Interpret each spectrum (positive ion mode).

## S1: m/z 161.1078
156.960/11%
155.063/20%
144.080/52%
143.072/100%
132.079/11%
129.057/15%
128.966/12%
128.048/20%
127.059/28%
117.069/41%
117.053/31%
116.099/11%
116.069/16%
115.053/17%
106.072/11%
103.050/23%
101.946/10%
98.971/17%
Likely formula C10H12N2 ([M+H]+, ion C10H13N2+). Observed at 1.5 min.
Assigned peaks: 144.080 = C10H10N+ loss of NH3; 132.079 = C9H10N+ loss of CH3N; 117.069 = C9H9+ loss of CH4N2; 115.053 = C9H7+ loss of CH6N2
Structure candidates for C10H12N2 [M+H]+, most likely first: 0.22 Tryptamine, NCCc1c[nH]c2ccccc12; 0.07 Anatabine, C1=CCC(c2cccnc2)NC1; 0.04 (5-methyl-1H-indol-3-yl)methanamine, Cc1ccc2[nH]cc(CN)c2c1; 0.67 other

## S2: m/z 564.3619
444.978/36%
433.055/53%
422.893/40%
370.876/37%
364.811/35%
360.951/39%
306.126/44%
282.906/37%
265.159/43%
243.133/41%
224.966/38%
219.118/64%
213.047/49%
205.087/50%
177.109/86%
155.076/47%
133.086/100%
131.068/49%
Tentative composition C24H54NO13+. Much of the strong signal is not assigned to this ion. Observed at 4.0 min.

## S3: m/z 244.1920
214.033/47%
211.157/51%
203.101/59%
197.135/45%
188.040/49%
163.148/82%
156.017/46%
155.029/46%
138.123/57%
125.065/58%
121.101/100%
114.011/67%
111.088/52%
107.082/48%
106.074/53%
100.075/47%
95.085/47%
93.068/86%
Tentative composition C13H26NO3+. Much of the strong signal is not assigned to this ion. Observed at 5.1 min.

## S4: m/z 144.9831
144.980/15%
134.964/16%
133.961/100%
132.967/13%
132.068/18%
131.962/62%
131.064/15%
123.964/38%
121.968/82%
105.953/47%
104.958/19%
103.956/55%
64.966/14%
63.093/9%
Reads as inorganic or metal-containing ion. Observed at 12.8 min.

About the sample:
Organisms in the study include: Acropora, Porites
MS platform: maXis
Run details: setting: Starbuck island; extract: 70% methanol; method: maXis qTOF positive mode; material: coral or algae tissue disc; transect sample: A
Project: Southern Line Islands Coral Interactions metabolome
